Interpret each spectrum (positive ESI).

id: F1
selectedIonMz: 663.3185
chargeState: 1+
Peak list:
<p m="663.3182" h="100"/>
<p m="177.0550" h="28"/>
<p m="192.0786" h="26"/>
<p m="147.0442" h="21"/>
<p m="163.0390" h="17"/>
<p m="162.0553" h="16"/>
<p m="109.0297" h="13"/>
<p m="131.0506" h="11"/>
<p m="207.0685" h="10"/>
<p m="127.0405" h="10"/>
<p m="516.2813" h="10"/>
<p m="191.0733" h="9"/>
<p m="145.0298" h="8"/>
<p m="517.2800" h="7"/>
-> Formula: undetermined. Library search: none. Elutes at 183 s.

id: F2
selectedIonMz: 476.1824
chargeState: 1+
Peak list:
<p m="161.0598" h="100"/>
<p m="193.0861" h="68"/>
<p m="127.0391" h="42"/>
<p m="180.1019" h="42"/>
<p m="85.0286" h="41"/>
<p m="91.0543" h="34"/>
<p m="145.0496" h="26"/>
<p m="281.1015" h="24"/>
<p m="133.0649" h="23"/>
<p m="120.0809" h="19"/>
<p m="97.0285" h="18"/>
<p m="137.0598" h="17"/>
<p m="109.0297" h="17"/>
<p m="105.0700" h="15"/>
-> Fragments with one fitting formula: 120.0809 C8H10N+, 105.0700 C8H9+, 91.0543 C7H7+, 85.0286 C4H5O2+. Commonly read as 120.0809 (phenylalanine immonium), 91.0543 (benzyl or tropylium), though other structures fit. Tentative formulas, best first: C26H26N3O6+ (score 0.25, explains 92%). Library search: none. Elutes at 124 s.

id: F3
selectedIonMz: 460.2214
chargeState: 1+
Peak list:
<p m="460.2204" h="100"/> = C25H31N3NaO4+ precursor
<p m="177.1276" h="33"/> = C12H17O+
<p m="159.1172" h="21"/> = C12H15+
<p m="86.0966" h="11"/> = C5H12N+
<p m="127.0406" h="8"/>
<p m="147.0446" h="7"/> = C9H7O2+ coumaroyl acylium
<p m="85.0293" h="6"/> = C4H5O2+
<p m="177.0572" h="5"/> = C13H7N+•
<p m="178.1335" h="5"/>
<p m="121.0299" h="5"/>
<p m="164.0367" h="5"/>
<p m="105.0193" h="4"/> = C3H5O4+
<p m="160.1218" h="4"/>
<p m="109.0292" h="2"/> = C6H5O2+
-> Likely Dicoumaroyl Spermidine, O=C(C=Cc1ccc(O)cc1)NCCCCNCCCNC(=O)C=Cc1ccc(O)cc1 (C25H31N3O4, [M+Na]+). This ion alone may not settle the call. Estimated probability 0.73. Elutes at 160 s.

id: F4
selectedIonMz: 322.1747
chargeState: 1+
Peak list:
<p m="322.1738" h="100"/> = C14H25N3NaO4+ precursor
<p m="127.0754" h="24"/> = C7H11O2+
<p m="120.0808" h="20"/> = C8H10N+
<p m="162.0553" h="10"/> = C9H8NO2+
<p m="145.0860" h="8"/> = C7H13O3+
<p m="219.1532" h="6"/>
<p m="86.0972" h="5"/> = C5H12N+
<p m="84.0815" h="5"/> = C5H10N+
<p m="85.0293" h="5"/> = C4H5O2+
<p m="116.0715" h="3"/> = C5H10NO2+
<p m="81.0343" h="2"/> = C5H5O+
<p m="104.0539" h="2"/>
<p m="286.1325" h="2"/>
<p m="234.1151" h="2"/>
-> Tentative composition C14H25N3NaO4+. The call may need more than this one scan. Estimated probability 0.53. Elutes at 70 s.

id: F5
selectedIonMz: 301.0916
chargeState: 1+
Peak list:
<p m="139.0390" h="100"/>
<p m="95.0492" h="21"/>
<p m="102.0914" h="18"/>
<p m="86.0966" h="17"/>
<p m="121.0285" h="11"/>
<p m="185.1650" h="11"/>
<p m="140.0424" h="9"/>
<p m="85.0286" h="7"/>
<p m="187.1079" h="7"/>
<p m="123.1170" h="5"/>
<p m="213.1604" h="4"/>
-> Neutral losses: C6H10O5 to 139.0390, C6H12O6 to 121.0285. Fragments with one fitting formula: 86.0966 C5H12N+, 85.0286 C4H5O2+. Commonly read as 86.0966 (leucine or isoleucine immonium), though other structures fit. Formula: undetermined. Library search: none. Elutes at 48 s.

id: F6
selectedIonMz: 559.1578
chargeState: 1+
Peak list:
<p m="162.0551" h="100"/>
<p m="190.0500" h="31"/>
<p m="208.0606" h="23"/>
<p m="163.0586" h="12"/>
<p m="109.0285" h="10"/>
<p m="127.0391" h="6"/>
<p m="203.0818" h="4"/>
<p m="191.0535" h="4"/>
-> Tentative composition C26H32KO11+. This ion alone may not settle the call. Much of the strong signal is not assigned to this ion. Elutes at 156 s.

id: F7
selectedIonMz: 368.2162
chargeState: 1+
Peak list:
<p m="368.2159" h="100"/> = C16H31N3NaO5+ precursor
<p m="207.0651" h="11"/>
<p m="350.2053" h="6"/> = C16H29N3NaO4+ (H2O lost)
<p m="175.0393" h="6"/> = C10H7O3+
<p m="324.1899" h="5"/> = C14H27N3NaO4+ (C2H4O lost)
<p m="120.0814" h="4"/> = C8H10N+
<p m="85.0294" h="4"/> = C4H5O2+
<p m="83.0501" h="3"/> = C5H7O+
<p m="127.0408" h="3"/>
<p m="171.1039" h="2"/> = C12H13N+•
<p m="162.0571" h="2"/>
<p m="177.0573" h="2"/>
<p m="97.0296" h="2"/>
<p m="121.0856" h="2"/> = C5H13O3+
-> C16H31N3NaO5+; most likely C16H31N3O5 as [M+Na]+. No structure assigned. This ion alone may not settle the call. Estimated probability 0.93. Elutes at 112 s.

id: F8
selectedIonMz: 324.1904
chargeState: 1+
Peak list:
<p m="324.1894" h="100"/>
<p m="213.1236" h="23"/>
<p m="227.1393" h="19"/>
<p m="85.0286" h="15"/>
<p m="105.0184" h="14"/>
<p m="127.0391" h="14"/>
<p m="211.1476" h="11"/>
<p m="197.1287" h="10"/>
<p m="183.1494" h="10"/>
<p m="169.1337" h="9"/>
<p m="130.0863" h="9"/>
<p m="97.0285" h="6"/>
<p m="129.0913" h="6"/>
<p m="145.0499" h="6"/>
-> Fragments with one fitting formula: 129.0913 C7H13O2+, 105.0184 C3H5O4+, 85.0286 C4H5O2+. Formula: undetermined. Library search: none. Elutes at 87 s.

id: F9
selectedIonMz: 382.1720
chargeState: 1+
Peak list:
<p m="220.1184" h="100"/> = C9H18NO5+
<p m="252.0727" h="52"/> = C8H14NO8+
<p m="90.0550" h="41"/> = C3H8NO2+
<p m="202.1077" h="26"/> = C9H16NO4+
<p m="136.0637" h="13"/>
<p m="184.0970" h="13"/> = C9H14NO3+
<p m="221.1218" h="11"/>
<p m="170.0950" h="8"/>
<p m="85.0295" h="7"/>
<p m="116.0343" h="5"/> = C4H6NO3+
<p m="382.1735" h="5"/> = C15H28NO10+ precursor
<p m="110.0727" h="5"/>
<p m="263.0075" h="4"/>
<p m="162.0778" h="4"/>
-> [M+H]+ of C15H27NO10; a weak lead is CC(C)(COC1OC(CO)C(O)C(O)C1O)C(O)C(=O)NCCC(=O)O or something close to it. Estimated probability 0.57. Elutes at 42 s.

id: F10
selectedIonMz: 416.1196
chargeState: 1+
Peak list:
<p m="136.0394" h="100"/> = C7H6NO2+
<p m="86.0966" h="90"/> = C5H12N+
<p m="168.0657" h="75"/> = C8H10NO3+
<p m="127.0391" h="33"/> = C6H7O3+
<p m="85.0285" h="26"/> = C4H5O2+
<p m="146.1177" h="19"/> = C7H16NO2+
<p m="109.0284" h="18"/> = C6H5O2+
<p m="147.0443" h="14"/> = C9H7O2+
<p m="259.2015" h="13"/>
<p m="254.1507" h="13"/> = C14H22O4+•
<p m="81.0339" h="11"/> = C5H5O+
<p m="159.0298" h="10"/> = C6H7O5+
<p m="97.0295" h="9"/> = C5H5O2+
<p m="167.0726" h="9"/>
-> C17H22NO11+; most likely C17H21NO11 as [M+H]+. No structure assigned. This scan alone may not settle the call. Estimated probability 0.89. Elutes at 165 s.

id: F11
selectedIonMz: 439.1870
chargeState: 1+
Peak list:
<p m="177.0548" h="100"/> = C10H9O3+
<p m="145.0286" h="15"/> = C9H5O2+
<p m="265.1545" h="11"/> = C14H21N2O3+
<p m="178.0583" h="9"/>
<p m="147.0442" h="8"/> = C9H7O2+
<p m="204.1022" h="7"/> = C12H14NO2+
-> C24H27N2O6+; most likely C24H26N2O6 as [M+H]+. No structure assigned. This ion alone may not settle the call. Estimated probability 0.73. Elutes at 199 s.

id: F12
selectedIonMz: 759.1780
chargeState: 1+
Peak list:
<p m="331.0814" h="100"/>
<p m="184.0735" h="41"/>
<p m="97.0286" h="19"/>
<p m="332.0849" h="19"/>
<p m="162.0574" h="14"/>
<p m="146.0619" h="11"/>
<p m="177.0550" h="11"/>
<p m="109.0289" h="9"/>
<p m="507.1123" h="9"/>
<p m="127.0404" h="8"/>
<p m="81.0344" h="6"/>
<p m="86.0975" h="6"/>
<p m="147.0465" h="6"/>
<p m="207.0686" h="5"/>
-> Fragments with one fitting formula: 109.0289 C6H5O2+, 86.0975 C5H12N+, 81.0344 C5H5O+. Formula: undetermined. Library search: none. Elutes at 181 s.

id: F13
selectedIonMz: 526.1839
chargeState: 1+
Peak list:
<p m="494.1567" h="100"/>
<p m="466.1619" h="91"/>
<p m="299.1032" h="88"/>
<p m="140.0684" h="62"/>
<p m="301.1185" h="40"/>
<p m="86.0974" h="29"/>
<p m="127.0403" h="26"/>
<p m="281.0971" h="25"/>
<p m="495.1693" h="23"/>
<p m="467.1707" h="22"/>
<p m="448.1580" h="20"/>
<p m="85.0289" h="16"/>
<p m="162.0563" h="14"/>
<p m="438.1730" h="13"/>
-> Neutral losses: CH4O to 494.1567, C2H4O2 to 466.1619. Fragments with one fitting formula: 86.0974 C5H12N+, 85.0289 C4H5O2+. Commonly read as 86.0974 (leucine or isoleucine immonium), though other structures fit. Formula: undetermined. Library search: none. Elutes at 139 s.

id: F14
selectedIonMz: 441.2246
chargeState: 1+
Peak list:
<p m="357.1815" h="100"/> = C20H25N2O4+ (CH8O4 lost)
<p m="150.0915" h="40"/> = C9H12NO+
<p m="194.0450" h="35"/> = C9H8NO4+
<p m="180.1019" h="34"/> = C10H14NO2+
<p m="162.0551" h="29"/> = C9H8NO2+
<p m="405.2027" h="26"/> = C21H29N2O6+ (2 H2O lost)
<p m="358.1832" h="24"/>
<p m="120.0808" h="24"/> = C8H10N+
<p m="216.1235" h="24"/> = C10H18NO4+
<p m="161.0620" h="22"/>
<p m="86.0965" h="19"/> = C5H12N+
<p m="387.1927" h="18"/> = C21H27N2O5+ (3 H2O lost)
<p m="258.1117" h="16"/>
<p m="177.0573" h="15"/> = C13H7N+•
-> C21H33N2O8+; most likely C21H32N2O8 as [M+H]+. No structure assigned. Estimated probability 0.77. Elutes at 140 s.
Candidates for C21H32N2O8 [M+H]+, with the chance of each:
  0.11 COC(=O)C(Cc1ccccc1)NC(=O)C(NCC(=O)C(O)C(O)C(O)CO)C(C)C (in silico)
  0.06 COC(=O)C(Cc1ccccc1)NC(=O)C(NCC1(O)OCC(O)C(O)C1O)C(C)C (in silico)
  0.83 none of these

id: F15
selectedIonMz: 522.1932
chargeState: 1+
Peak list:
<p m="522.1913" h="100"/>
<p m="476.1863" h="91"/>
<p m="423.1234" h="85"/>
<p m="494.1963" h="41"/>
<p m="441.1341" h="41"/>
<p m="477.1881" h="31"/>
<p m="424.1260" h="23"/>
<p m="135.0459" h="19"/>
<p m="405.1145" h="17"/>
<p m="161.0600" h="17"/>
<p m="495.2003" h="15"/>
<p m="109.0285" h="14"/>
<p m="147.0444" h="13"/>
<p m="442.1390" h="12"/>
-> Neutral losses: CH2O2 to 476.1863. Formula: undetermined. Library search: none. Elutes at 152 s.

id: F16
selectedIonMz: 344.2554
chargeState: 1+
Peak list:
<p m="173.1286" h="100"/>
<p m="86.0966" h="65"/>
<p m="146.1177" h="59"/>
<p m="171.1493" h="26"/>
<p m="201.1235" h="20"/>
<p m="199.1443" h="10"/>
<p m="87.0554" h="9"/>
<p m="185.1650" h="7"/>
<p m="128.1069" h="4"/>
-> Fragments with one fitting formula: 87.0554 C3H7N2O+, 86.0966 C5H12N+. Commonly read as 86.0966 (leucine or isoleucine immonium), though other structures fit. Formula: undetermined. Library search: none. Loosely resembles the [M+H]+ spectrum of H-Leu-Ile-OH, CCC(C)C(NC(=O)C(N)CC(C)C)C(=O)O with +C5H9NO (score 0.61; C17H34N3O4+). Elutes at 164 s.

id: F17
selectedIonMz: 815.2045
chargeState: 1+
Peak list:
<p m="331.0812" h="100"/> = C17H15O7+
<p m="177.0548" h="37"/> = C10H9O3+
<p m="332.0846" h="19"/>
<p m="162.0551" h="13"/>
<p m="145.0284" h="10"/> = C9H5O2+
<p m="97.0285" h="9"/> = C5H5O2+
<p m="507.1133" h="7"/> = C23H23O13+
<p m="207.0656" h="6"/> = C11H11O4+
<p m="146.0604" h="5"/>
<p m="178.0585" h="5"/>
<p m="167.0343" h="4"/> = C8H7O4+
<p m="331.0433" h="4"/> = C16H11O8+
-> [M+H]+ of C38H38O20; probably COc1cc(-c2cc(=O)c3c(O)cc(OC4OC(C(=O)O)C(O)C(O)C4OC4OC(COC(=O)C=Cc5ccc(O)cc5)C(O)C(O)C4O)cc3o2)cc(OC)c1O or a near isomer. Estimated probability 0.90. Elutes at 183 s.

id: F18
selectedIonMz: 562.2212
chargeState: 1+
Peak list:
<p m="177.0547" h="100"/> = C10H9O3+
<p m="265.1545" h="39"/> = C14H21N2O3+
<p m="161.0598" h="20"/> = C10H9O2+
<p m="145.0285" h="15"/> = C9H5O2+
<p m="441.2021" h="13"/> = C24H29N2O6+
<p m="178.0585" h="13"/>
<p m="193.0860" h="12"/> = C11H13O3+
<p m="162.0571" h="12"/>
<p m="232.0710" h="10"/> = C11H10N3O3+
<p m="133.0650" h="7"/> = C9H9O+
<p m="167.0726" h="6"/>
<p m="266.1577" h="6"/>
<p m="147.0458" h="5"/>
<p m="291.1381" h="5"/>
-> C27H36N3O8S+; most likely C27H35N3O8S as [M+H]+. No structure assigned. Likely class: Cinnamic acids and derivatives. Estimated probability 0.82. Elutes at 146 s.
Candidates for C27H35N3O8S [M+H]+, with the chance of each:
  0.15 COc1cc(C=CC(=O)NCCCCNC(=O)CC(SCC(N)C(=O)O)c2ccc(O)c(OC)c2)ccc1O (in silico)
  0.85 none of these

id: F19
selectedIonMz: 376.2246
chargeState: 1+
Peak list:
<p m="263.1390" h="100"/> = C14H19N2O3+
<p m="86.0966" h="49"/> = C5H12N+
<p m="120.0810" h="48"/> = C8H10N+
<p m="130.0865" h="42"/> = C6H12NO2+
<p m="157.0975" h="30"/> = C7H13N2O2+
<p m="183.1494" h="27"/> = C10H19N2O+
<p m="264.1423" h="24"/>
<p m="205.1000" h="21"/>
<p m="219.1498" h="19"/> = C13H19N2O+
<p m="211.1479" h="18"/> = C16H19+
<p m="257.1034" h="16"/> = C15H15NO3+•
<p m="376.2259" h="15"/> = C20H30N3O4+ precursor
<p m="127.0394" h="13"/> = C6H7O3+
<p m="217.1394" h="13"/>
-> C20H30N3O4+; most likely C20H29N3O4 as [M+H]+. No structure assigned. Estimated probability 0.71. Elutes at 158 s.

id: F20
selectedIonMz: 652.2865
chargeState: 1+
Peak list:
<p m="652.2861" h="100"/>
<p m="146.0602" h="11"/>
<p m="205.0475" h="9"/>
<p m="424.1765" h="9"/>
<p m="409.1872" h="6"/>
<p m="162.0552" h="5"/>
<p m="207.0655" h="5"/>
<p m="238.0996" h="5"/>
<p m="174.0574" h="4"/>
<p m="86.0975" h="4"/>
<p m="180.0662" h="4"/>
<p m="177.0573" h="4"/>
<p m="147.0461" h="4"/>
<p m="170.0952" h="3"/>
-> Formula: undetermined. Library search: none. Elutes at 195 s.

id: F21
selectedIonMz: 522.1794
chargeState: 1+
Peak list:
<p m="127.0390" h="100"/> = C6H7O3+
<p m="85.0285" h="64"/> = C4H5O2+
<p m="109.0285" h="51"/> = C6H5O2+
<p m="145.0496" h="51"/> = C6H9O4+
<p m="97.0285" h="47"/> = C5H5O2+
<p m="178.0500" h="44"/> = C9H8NO3+
<p m="105.0184" h="25"/> = C3H5O4+
<p m="179.0533" h="23"/>
<p m="231.0503" h="22"/> = C9H11O7+
<p m="159.0291" h="21"/> = C6H7O5+
<p m="166.0499" h="19"/> = C8H8NO3+
<p m="81.0336" h="19"/> = C5H5O+
<p m="131.0508" h="18"/>
<p m="99.0440" h="14"/> = C5H7O2+
-> Tentative composition C21H32NO14+. This scan alone may not settle the call. Estimated probability 0.83. Elutes at 117 s.

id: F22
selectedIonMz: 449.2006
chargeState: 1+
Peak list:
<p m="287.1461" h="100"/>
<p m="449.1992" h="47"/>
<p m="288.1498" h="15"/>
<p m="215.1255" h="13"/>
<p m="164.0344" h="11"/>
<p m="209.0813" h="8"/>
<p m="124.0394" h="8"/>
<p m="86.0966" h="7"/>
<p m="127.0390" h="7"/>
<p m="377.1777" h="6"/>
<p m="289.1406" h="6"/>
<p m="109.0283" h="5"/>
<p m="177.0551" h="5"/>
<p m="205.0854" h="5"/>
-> Neutral losses: C6H10O5 to 287.1461. Fragments with one fitting formula: 86.0966 C5H12N+. Formula: undetermined. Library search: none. Elutes at 131 s.

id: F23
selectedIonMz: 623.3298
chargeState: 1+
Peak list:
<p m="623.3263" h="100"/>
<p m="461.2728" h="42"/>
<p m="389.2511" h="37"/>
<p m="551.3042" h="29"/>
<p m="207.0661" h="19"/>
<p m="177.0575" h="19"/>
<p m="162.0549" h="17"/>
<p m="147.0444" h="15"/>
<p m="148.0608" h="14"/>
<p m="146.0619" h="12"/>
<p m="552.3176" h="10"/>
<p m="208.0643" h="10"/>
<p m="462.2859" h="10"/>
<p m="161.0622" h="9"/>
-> Formula: undetermined. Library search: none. Elutes at 189 s.

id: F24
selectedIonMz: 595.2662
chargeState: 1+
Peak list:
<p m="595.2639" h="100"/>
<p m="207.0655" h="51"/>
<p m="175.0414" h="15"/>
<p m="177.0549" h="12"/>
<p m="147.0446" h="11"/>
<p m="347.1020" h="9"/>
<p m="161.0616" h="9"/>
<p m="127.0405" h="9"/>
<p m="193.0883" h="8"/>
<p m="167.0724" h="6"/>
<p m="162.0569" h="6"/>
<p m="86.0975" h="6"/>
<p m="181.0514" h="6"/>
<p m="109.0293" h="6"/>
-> Fragments with one fitting formula: 109.0293 C6H5O2+. Formula: undetermined. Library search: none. Elutes at 191 s.

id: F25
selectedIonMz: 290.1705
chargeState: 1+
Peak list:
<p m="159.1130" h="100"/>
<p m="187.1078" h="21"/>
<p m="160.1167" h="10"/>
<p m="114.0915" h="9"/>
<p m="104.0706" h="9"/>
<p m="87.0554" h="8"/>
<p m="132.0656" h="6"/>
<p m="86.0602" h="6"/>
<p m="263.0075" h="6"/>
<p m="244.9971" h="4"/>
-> Fragments with one fitting formula: 132.0656 C5H10NO3+, 104.0706 C4H10NO2+, 87.0554 C3H7N2O+, 86.0602 C4H8NO+. Tentative formulas, best first: C12H24N3O5+ (score 0.13, explains 68%). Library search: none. Elutes at 43 s.

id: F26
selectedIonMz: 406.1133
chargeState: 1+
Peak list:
<p m="121.0285" h="100"/> = C7H5O2+
<p m="323.1964" h="47"/>
<p m="371.2180" h="31"/>
<p m="124.0394" h="20"/> = C6H6NO2+
<p m="86.0965" h="16"/> = C5H12N+
<p m="216.1234" h="15"/>
<p m="268.0811" h="13"/> = C12H14NO6+
<p m="127.0390" h="13"/> = C6H7O3+
<p m="150.0915" h="11"/> = C9H12NO+
<p m="146.1177" h="9"/>
<p m="122.0320" h="9"/>
<p m="182.1177" h="9"/>
<p m="106.0289" h="8"/> = C6H4NO+
<p m="245.1860" h="8"/>
-> C19H20NO9+; most likely C19H19NO9 as [M+H]+. No structure assigned. This scan alone may not settle the call. Estimated probability 0.91. Elutes at 129 s.
Candidates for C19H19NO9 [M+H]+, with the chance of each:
  0.14 O=C(OCC1OC(OC(=O)c2ccc(O)cc2)C(O)C(O)C1O)c1cccnc1 (in silico)
  0.03 O=C(OCC1OC(OC(=O)c2cccnc2)C(O)C(O)C1O)c1ccc(O)cc1 (in silico)
  0.83 none of these

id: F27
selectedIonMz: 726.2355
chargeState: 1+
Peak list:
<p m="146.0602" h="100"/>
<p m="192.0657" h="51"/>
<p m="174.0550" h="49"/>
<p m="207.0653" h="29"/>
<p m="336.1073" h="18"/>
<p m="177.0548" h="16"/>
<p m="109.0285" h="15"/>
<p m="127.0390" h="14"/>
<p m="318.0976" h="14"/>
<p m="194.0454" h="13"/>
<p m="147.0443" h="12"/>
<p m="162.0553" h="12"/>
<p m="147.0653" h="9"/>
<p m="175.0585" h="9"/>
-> Tentative formulas, best first: C40H40NO10S+ (score 0.13, explains 95%). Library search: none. Elutes at 168 s.

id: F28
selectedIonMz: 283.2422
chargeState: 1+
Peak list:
<p m="283.2419" h="100"/> = C21H31+ precursor
<p m="159.1192" h="27"/>
<p m="187.1482" h="25"/> = C14H19+ (C7H12 lost)
<p m="173.1327" h="19"/> = C13H17+
<p m="201.1638" h="19"/> = C15H21+ (C6H10 lost)
<p m="97.1013" h="18"/> = C7H13+
<p m="81.0709" h="15"/> = C6H9+
<p m="123.1169" h="15"/> = C9H15+
<p m="147.1189" h="14"/>
<p m="95.0856" h="13"/> = C7H11+
<p m="161.1328" h="13"/> = C12H17+
<p m="145.1014" h="11"/> = C11H13+
<p m="133.1014" h="10"/> = C10H13+
<p m="109.1013" h="10"/> = C8H13+
-> Composition C21H31+; not identified further. Estimated probability 0.95. Elutes at 198 s.
Candidates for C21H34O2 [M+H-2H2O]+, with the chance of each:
  0.15 C=CC1CCC2C3C(O)CC4CC(O)CCC4(C)C3CCC12C
  0.09 C=CC1CCC2C3CCC4CC(O)CCC4(C)C3CC(O)C12C
  0.76 none of these

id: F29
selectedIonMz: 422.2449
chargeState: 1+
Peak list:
<p m="147.0441" h="100"/> = C9H7O2+
<p m="204.1022" h="91"/> = C12H14NO2+
<p m="422.2441" h="83"/> = C25H32N3O3+ precursor
<p m="188.1071" h="61"/> = C12H14NO+
<p m="86.0966" h="57"/> = C5H12N+
<p m="276.2069" h="52"/> = C16H26N3O+
<p m="120.0809" h="42"/> = C8H10N+
<p m="180.1019" h="40"/> = C10H14NO2+
<p m="131.0493" h="38"/> = C9H7O+
<p m="203.1212" h="34"/>
<p m="83.0857" h="25"/> = C6H11+
<p m="274.1912" h="23"/> = C16H24N3O+
<p m="157.1588" h="21"/> = C10H21O+
<p m="259.1801" h="21"/> = C16H23N2O+
-> Tentative composition C25H32N3O3+. Estimated probability 0.70. Elutes at 177 s.

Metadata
Organism: Zea mays
Instrument: Q-Exactive
Preparation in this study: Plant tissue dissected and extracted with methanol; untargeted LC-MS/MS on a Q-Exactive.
Extract: methanol
Material: corn plant tissue
Treatment: untreated control
Study: Corn-Bacillus Interaction V
